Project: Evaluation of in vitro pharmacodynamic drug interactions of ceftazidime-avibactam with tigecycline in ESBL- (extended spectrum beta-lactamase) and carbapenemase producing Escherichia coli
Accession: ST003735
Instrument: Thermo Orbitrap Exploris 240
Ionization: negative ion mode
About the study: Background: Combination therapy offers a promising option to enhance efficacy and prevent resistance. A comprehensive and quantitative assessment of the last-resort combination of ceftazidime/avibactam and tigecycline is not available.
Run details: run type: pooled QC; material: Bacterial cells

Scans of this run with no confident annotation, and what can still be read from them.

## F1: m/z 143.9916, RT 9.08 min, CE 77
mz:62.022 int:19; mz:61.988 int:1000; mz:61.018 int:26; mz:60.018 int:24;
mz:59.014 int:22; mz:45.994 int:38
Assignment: Reads as salt cluster ion (C2H3NO5Na-). (p = 0.97)

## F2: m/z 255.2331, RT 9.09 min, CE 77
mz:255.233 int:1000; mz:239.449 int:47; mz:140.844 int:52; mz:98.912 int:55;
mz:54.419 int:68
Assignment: Best ion formula, uncertain: C16H31O2-. This scan alone may not settle the call.

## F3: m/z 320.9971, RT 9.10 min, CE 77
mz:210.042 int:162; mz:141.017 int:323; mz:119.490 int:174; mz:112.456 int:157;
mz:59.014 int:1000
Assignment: Reads as salt cluster ion (C8H12O8Na2K-). This scan alone may not settle the call. (p = 0.95)

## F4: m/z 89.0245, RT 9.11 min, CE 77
mz:89.025 int:1000 C3H5O3- precursor; mz:72.498 int:80; mz:43.019 int:339 C2H3O- (CH2O2 lost)
Assignment: Ion formula C3H5O3-; adduct and structure open. This scan alone may not settle the call. (p = 0.98)

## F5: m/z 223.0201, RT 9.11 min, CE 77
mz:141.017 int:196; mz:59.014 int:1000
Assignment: Reads as salt cluster ion (C6H9O6Na2-). (p = 0.97)

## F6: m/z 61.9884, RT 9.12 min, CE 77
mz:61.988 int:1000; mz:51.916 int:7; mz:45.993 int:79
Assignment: Ion formula NO3-; adduct and structure open. Possibly formed in the source.

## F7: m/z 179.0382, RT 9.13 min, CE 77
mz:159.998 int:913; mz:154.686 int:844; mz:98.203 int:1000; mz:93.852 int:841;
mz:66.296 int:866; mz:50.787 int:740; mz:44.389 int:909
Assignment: Ion formula C6H11O4S-; adduct and structure open. This scan alone may not settle the call. Much of the strong signal is not assigned to this ion.

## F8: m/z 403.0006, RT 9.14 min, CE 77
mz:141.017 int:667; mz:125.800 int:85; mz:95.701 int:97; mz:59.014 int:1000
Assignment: Reads as salt cluster ion (C8H15O12PNa3-). (p = 0.97)
